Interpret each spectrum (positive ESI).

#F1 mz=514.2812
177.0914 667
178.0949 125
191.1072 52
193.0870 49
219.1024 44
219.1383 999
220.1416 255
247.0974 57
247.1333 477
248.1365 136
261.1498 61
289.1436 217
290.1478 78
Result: Likely C=C(C)C(=O)OCCOCCOc1ccc(C(C)(C)c2ccc(OCCOC(=O)C(=C)C)cc2)cc1 or a close isomer (C29H36O7, [M+NH4]+). A better scan would help confirm this. Estimated probability 0.79. RT = 408 s.
Chance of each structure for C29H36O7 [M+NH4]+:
- C=C(C)C(=O)OCCOCCOc1ccc(C(C)(C)c2ccc(OCCOC(=O)C(=C)C)cc2)cc1, p=0.36
- none of these, p=0.64
Assigned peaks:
- 289.1436: C17H21O4+
- 261.1498: C16H21O3+
- 247.1333: C15H19O3+
- 247.0974: C14H15O4+
- 219.1383: C14H19O2+
- 219.1024: C13H15O3+
- 193.0870: C11H13O3+
- 191.1072: C12H15O2+
- 177.0914: C11H13O2+

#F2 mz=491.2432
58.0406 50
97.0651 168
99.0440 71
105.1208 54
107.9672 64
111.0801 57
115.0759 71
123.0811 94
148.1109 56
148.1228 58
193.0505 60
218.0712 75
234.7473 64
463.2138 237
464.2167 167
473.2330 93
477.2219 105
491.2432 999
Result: Neutral losses: H2O to 473.2330. By mass alone: 115.0759 C6H11O2+, 99.0440 C5H7O2+, 97.0651 C6H9O+. RT = 423 s

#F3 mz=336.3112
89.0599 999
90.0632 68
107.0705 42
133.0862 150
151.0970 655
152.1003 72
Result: Likely Triethylene Glycol Monododecyl Ether, CCCCCCCCCCCCOCCOCCOCCO or a close isomer (C18H38O4, [M+NH4]+). Likely class: Organooxygen compounds. Estimated probability 0.77. RT = 384 s.
Chance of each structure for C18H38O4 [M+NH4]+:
- Triethylene Glycol Monododecyl Ether, CCCCCCCCCCCCOCCOCCOCCO, p=0.77
- 2-[2-(2-dodecan-2-yloxyethoxy)ethoxy]ethanol, CCCCCCCCCCC(C)OCCOCCOCCO, p=0.05
- 2-[2-(2-dodecan-3-yloxyethoxy)ethoxy]ethanol, CCCCCCCCCC(CC)OCCOCCOCCO, p=0.04
- none of these, p=0.14
Assigned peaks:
- 151.0970: C6H15O4+ (loss of C12H27N)
- 107.0705: C4H11O3+

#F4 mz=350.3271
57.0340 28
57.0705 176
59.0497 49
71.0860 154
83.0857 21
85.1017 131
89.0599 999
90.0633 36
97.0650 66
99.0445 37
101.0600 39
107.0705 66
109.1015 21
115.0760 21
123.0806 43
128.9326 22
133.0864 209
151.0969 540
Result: Tentatively 2-[2-(2-tridecoxyethoxy)ethoxy]ethanol, CCCCCCCCCCCCCOCCOCCOCCO or a related isomer (C19H40O4, [M+NH4]+). Likely class: Organooxygen compounds. Estimated probability 0.57. RT = 412 s.
Chance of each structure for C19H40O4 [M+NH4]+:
- 2-[2-(2-tridecoxyethoxy)ethoxy]ethanol, CCCCCCCCCCCCCOCCOCCOCCO, p=0.57
- 2-[2-[2-(11-methyldodecoxy)ethoxy]ethoxy]ethanol, CC(C)CCCCCCCCCCOCCOCCOCCO, p=0.07
- none of these, p=0.36
Assigned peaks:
- 151.0969: C6H15O4+ (loss of C13H29N)
- 107.0705: C4H11O3+
- 97.0650: C6H9O+
- 85.1017: C6H13+
- 71.0860: C5H11+
- 59.0497: C3H7O+
- 57.0705: C4H9+

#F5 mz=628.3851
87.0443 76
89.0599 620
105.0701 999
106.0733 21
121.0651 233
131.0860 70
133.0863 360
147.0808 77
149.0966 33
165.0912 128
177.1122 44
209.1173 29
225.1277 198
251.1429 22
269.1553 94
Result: Tentative composition C36H54NO8+. A better scan would help confirm this. Estimated probability 0.76. RT = 365 s.
Assigned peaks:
- 269.1553: C18H21O2+
- 225.1277: C16H17O+
- 165.0912: C10H13O2+
- 147.0808: C10H11O+
- 131.0860: C10H11+
- 121.0651: C8H9O+
- 105.0701: C8H9+
- 87.0443: C4H7O2+

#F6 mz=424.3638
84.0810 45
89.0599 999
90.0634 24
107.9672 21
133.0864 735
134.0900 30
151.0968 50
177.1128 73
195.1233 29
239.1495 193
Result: Likely Laureth-5, CCCCCCCCCCCCOCCOCCOCCOCCOCCO or a close isomer (C22H46O6, [M+NH4]+). Likely class: Organooxygen compounds. Estimated probability 0.77. RT = 381 s.
Chance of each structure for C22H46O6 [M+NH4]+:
- Laureth-5, CCCCCCCCCCCCOCCOCCOCCOCCOCCO, p=0.49
- CCCCCCCCCCC(C)OCCOCCOCCOCCOCCO, p=0.17
- CCCCCCCCCC(CC)OCCOCCOCCOCCOCCO, p=0.09
- CCCCCCCC(CCCC)OCCOCCOCCOCCOCCO, p=0.04
- none of these, p=0.21
Assigned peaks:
- 239.1495: C10H23O6+ (loss of C12H27N)
- 151.0968: C6H15O4+

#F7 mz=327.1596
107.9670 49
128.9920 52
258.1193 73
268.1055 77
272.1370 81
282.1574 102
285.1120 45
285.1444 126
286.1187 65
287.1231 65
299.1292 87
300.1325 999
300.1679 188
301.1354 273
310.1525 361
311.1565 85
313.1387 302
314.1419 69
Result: Likely metal adduct ion. Estimated probability 0.55. RT = 407 s

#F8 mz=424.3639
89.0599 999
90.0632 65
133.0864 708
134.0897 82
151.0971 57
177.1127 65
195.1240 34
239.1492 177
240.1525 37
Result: Likely Laureth-5, CCCCCCCCCCCCOCCOCCOCCOCCOCCO or a close isomer (C22H46O6, [M+NH4]+). Likely class: Organooxygen compounds. Estimated probability 0.78. RT = 383 s.
Chance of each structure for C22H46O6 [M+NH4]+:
- Laureth-5, CCCCCCCCCCCCOCCOCCOCCOCCOCCO, p=0.49
- CCCCCCCCCCC(C)OCCOCCOCCOCCOCCO, p=0.17
- CCCCCCCCCC(CC)OCCOCCOCCOCCOCCO, p=0.09
- CCCCCCCC(CCCC)OCCOCCOCCOCCOCCO, p=0.04
- none of these, p=0.21
Assigned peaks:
- 239.1492: C10H23O6+ (loss of C12H27N)
- 151.0971: C6H15O4+

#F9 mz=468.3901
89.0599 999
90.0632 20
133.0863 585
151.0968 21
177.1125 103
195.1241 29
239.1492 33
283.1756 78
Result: C24H54NO7+; most likely C24H50O7 as [M+NH4]+. No structure assigned. Likely class: Organooxygen compounds. Estimated probability 0.89. RT = 381 s.
Chance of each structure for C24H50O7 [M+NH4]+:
- Hexaethylene glycol monododecyl ether, CCCCCCCCCCCCOCCOCCOCCOCCOCCOCCO, p=0.15
- CCCCCCCCCCC(C)OCCOCCOCCOCCOCCOCCO (in silico), p=0.05
- CCCCCCCC(CCCC)OCCOCCOCCOCCOCCOCCO, p=0.04
- none of these, p=0.76
Assigned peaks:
- 283.1756: C12H27O7+ (loss of C12H27N)

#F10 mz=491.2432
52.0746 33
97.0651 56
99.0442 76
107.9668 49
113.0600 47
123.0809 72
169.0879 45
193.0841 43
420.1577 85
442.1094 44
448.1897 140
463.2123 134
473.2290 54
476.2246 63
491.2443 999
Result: Neutral losses: C2H4 to 463.2123. By mass alone: 113.0600 C6H9O2+, 99.0442 C5H7O2+, 97.0651 C6H9O+. RT = 413 s

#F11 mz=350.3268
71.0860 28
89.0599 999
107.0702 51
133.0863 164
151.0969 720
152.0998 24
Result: Tentatively 2-[2-(2-tridecoxyethoxy)ethoxy]ethanol, CCCCCCCCCCCCCOCCOCCOCCO or a related isomer (C19H40O4, [M+NH4]+). Estimated probability 0.50. RT = 406 s.
Chance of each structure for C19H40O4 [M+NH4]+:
- 2-[2-(2-tridecoxyethoxy)ethoxy]ethanol, CCCCCCCCCCCCCOCCOCCOCCO, p=0.50
- 2-[2-(2-tridecan-2-yloxyethoxy)ethoxy]ethanol, CCCCCCCCCCCC(C)OCCOCCOCCO, p=0.09
- none of these, p=0.41
Assigned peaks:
- 151.0969: C6H15O4+ (loss of C13H29N)
- 107.0702: C4H11O3+

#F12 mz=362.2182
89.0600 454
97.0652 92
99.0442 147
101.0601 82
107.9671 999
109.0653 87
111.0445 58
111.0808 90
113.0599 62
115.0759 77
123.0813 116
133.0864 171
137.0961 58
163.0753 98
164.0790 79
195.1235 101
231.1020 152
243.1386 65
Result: Tentative composition C17H32NO7+. Estimated probability 0.59. RT = 383 s.
Assigned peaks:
- 243.1386: C16H19O2+ (loss of CH13NO5)
- 231.1020: C14H15O3+ (loss of C3H17NO4)
- 195.1235: C8H19O5+ (loss of C9H13NO2)
- 163.0753: C10H11O2+ (loss of C7H21NO5)
- 137.0961: C9H13O+
- 133.0864: C6H13O3+
- 115.0759: C6H11O2+
- 113.0599: C6H9O2+
- 111.0808: C7H11O+
- 111.0445: C6H7O2+
- 109.0653: C7H9O+
- 101.0601: C5H9O2+
- 99.0442: C5H7O2+
- 97.0652: C6H9O+
- 89.0600: C4H9O2+

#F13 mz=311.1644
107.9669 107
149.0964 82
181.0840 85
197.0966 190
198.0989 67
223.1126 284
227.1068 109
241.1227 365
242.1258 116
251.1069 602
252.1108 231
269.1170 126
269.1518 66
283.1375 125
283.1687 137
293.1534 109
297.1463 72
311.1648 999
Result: C20H23O3+; most likely C20H22O3 as [M+H]+. No structure assigned. Estimated probability 0.88. RT = 393 s.
Assigned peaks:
- 311.1648: C20H23O3+ (precursor)
- 293.1534: C20H21O2+ (loss of H2O)
- 269.1170: C17H17O3+ (loss of C3H6)
- 251.1069: C17H15O2+ (loss of C3H8O)
- 241.1227: C16H17O2+ (loss of C4H6O)
- 227.1068: C15H15O2+ (loss of C5H8O)
- 223.1126: C16H15O+ (loss of C4H8O2)
- 197.0966: C14H13O+ (loss of C6H10O2)
- 149.0964: C10H13O+ (loss of C10H10O2)

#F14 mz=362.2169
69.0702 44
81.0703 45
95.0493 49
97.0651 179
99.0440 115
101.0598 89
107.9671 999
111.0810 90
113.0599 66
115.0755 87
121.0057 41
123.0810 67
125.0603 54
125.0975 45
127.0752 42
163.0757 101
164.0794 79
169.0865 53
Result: Tentative composition C17H32NO7+. Some main peaks are unassigned, so the spectrum may be mixed. RT = 405 s

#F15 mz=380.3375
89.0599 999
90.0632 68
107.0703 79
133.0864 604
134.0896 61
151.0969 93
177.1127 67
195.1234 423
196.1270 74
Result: Tentatively 3,6,9,12-Tetraoxatetracosan-1-ol, CCCCCCCCCCCCOCCOCCOCCOCCO or a related isomer (C20H42O5, [M+NH4]+). Likely class: Organooxygen compounds. Estimated probability 0.69. RT = 384 s.
Chance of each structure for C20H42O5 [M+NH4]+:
- 3,6,9,12-Tetraoxatetracosan-1-ol, CCCCCCCCCCCCOCCOCCOCCOCCO, p=0.69
- 2-[2-[2-(2-dodecan-2-yloxyethoxy)ethoxy]ethoxy]ethanol, CCCCCCCCCCC(C)OCCOCCOCCOCCO, p=0.09
- 2-[2-[2-(2-dodecan-3-yloxyethoxy)ethoxy]ethoxy]ethanol, CCCCCCCCCC(CC)OCCOCCOCCOCCO, p=0.06
- none of these, p=0.16
Assigned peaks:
- 195.1234: C8H19O5+ (loss of C12H27N)
- 151.0969: C6H15O4+
- 107.0703: C4H11O3+

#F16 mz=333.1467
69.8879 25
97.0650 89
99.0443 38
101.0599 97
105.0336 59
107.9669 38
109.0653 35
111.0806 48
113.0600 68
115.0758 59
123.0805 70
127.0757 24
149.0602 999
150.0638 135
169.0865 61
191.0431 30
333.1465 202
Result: C20H22NaO3+; most likely C20H22O3 as [M+Na]+. No structure assigned. Another ion of the same compound would help confirm this. Estimated probability 0.74. RT = 392 s.
Assigned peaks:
- 333.1465: C20H22NaO3+ (precursor)
- 169.0865: C9H13O3+ (loss of C11H9Na)
- 149.0602: C9H9O2+ (loss of C11H13NaO)
- 115.0758: C6H11O2+
- 113.0600: C6H9O2+
- 111.0806: C7H11O+
- 105.0336: C7H5O+
- 101.0599: C5H9O2+
- 97.0650: C6H9O+

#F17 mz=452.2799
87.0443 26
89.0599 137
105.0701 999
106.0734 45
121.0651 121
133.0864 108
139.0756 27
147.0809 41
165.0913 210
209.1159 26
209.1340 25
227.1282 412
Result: Tentative formulas, best first: C20H42N3O6S+ (85% of fragment height). By mass alone: 133.0864 C6H13O3+, 121.0651 C8H9O+, 105.0701 C8H9+, 89.0599 C4H9O2+. RT = 365 s

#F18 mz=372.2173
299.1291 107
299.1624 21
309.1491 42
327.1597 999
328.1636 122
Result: Tentative composition C22H30NO4+. Estimated probability 0.69. RT = 403 s.
Assigned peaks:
- 327.1597: C20H23O4+ (loss of C2H7N)
- 309.1491: C20H21O3+ (loss of C2H9NO)
- 299.1291: C18H19O4+ (loss of C4H11N)

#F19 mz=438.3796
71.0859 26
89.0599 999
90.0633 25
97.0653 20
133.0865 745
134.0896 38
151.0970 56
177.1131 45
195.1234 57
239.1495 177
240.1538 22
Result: C23H52NO6+; most likely C23H48O6 as [M+NH4]+. No structure assigned. Likely class: Organooxygen compounds. Estimated probability 0.90. RT = 409 s.
Chance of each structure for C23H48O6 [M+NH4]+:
- 2-[2-[2-[2-(2-tridecoxyethoxy)ethoxy]ethoxy]ethoxy]ethanol, CCCCCCCCCCCCCOCCOCCOCCOCCOCCO, p=0.13
- CCCCCCCCCCCC(C)OCCOCCOCCOCCOCCO (in silico), p=0.08
- CCCCCCCC(CCCCC)OCCOCCOCCOCCOCCO, p=0.03
- none of these, p=0.76
Assigned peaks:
- 239.1495: C10H23O6+ (loss of C13H29N)
- 195.1234: C8H19O5+
- 151.0970: C6H15O4+

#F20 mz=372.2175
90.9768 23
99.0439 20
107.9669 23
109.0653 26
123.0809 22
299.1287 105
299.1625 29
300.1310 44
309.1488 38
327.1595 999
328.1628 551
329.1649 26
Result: Tentative composition C22H30NO4+. Estimated probability 0.69. RT = 408 s.
Assigned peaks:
- 327.1595: C20H23O4+ (loss of C2H7N)
- 299.1287: C18H19O4+ (loss of C4H11N)

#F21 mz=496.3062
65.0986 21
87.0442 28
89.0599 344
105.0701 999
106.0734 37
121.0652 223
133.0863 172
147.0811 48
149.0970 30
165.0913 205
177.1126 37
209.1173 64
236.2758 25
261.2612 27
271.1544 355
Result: Tentative formulas, best first: C23H47NO8P+ (87% of fragment height). By mass alone: 133.0863 C6H13O3+, 121.0652 C8H9O+, 105.0701 C8H9+, 89.0599 C4H9O2+. Often a marker: 133.0863 (polyethylene glycol unit), 89.0599 (polyethylene glycol unit); isomers are possible. RT = 365 s

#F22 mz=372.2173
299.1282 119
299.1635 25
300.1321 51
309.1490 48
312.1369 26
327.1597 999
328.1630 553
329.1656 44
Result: Tentative composition C22H30NO4+. Estimated probability 0.69. RT = 403 s.
Assigned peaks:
- 327.1597: C20H23O4+ (loss of C2H7N)
- 309.1490: C20H21O3+ (loss of C2H9NO)
- 299.1282: C18H19O4+ (loss of C4H11N)

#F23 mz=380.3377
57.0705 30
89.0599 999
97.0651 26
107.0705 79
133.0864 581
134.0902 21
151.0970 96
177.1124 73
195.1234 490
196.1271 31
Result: Tentatively 3,6,9,12-Tetraoxatetracosan-1-ol, CCCCCCCCCCCCOCCOCCOCCOCCO or a related isomer (C20H42O5, [M+NH4]+). Likely class: Organooxygen compounds. Estimated probability 0.69. RT = 382 s.
Chance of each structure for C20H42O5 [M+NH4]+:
- 3,6,9,12-Tetraoxatetracosan-1-ol, CCCCCCCCCCCCOCCOCCOCCOCCO, p=0.69
- 2-[2-[2-(2-dodecan-2-yloxyethoxy)ethoxy]ethoxy]ethanol, CCCCCCCCCCC(C)OCCOCCOCCOCCO, p=0.09
- 2-[2-[2-(2-dodecan-3-yloxyethoxy)ethoxy]ethoxy]ethanol, CCCCCCCCCC(CC)OCCOCCOCCOCCO, p=0.06
- none of these, p=0.16
Assigned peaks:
- 195.1234: C8H19O5+ (loss of C12H27N)
- 151.0970: C6H15O4+
- 107.0705: C4H11O3+

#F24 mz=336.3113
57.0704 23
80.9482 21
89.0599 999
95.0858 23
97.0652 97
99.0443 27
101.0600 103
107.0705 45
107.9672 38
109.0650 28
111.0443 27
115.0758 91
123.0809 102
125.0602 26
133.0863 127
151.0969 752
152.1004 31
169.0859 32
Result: Likely Triethylene Glycol Monododecyl Ether, CCCCCCCCCCCCOCCOCCOCCO or a close isomer (C18H38O4, [M+NH4]+). Likely class: Organooxygen compounds. Estimated probability 0.75. RT = 383 s.
Chance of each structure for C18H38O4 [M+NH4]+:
- Triethylene Glycol Monododecyl Ether, CCCCCCCCCCCCOCCOCCOCCO, p=0.75
- 2-[2-(2-dodecan-2-yloxyethoxy)ethoxy]ethanol, CCCCCCCCCCC(C)OCCOCCOCCO, p=0.05
- 2-[2-(2-dodecan-3-yloxyethoxy)ethoxy]ethanol, CCCCCCCCCC(CC)OCCOCCOCCO, p=0.04
- none of these, p=0.16
Assigned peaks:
- 151.0969: C6H15O4+ (loss of C12H27N)
- 115.0758: C6H11O2+
- 107.0705: C4H11O3+
- 101.0600: C5H9O2+
- 97.0652: C6H9O+

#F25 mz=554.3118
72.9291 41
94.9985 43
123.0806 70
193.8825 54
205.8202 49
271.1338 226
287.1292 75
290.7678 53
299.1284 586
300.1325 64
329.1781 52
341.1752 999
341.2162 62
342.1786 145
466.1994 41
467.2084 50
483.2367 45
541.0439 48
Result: Tentative composition C32H44NO7+. Estimated probability 0.55. RT = 383 s.
Assigned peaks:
- 467.2084: C27H31O7+ (loss of C5H13N)
- 341.1752: C21H25O4+
- 299.1284: C18H19O4+
- 287.1292: C17H19O4+
- 271.1338: C17H19O3+
- 94.9985: CH3O5+

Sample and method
Species: Homo sapiens
Acquired on: Q Exactive
Treatment: peroxymonosulfate bleaching
Method: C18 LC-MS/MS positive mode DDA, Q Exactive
Material: tooth crown (enamel and dentin)
Study: phase 3 300 human teeth samples
MassIVE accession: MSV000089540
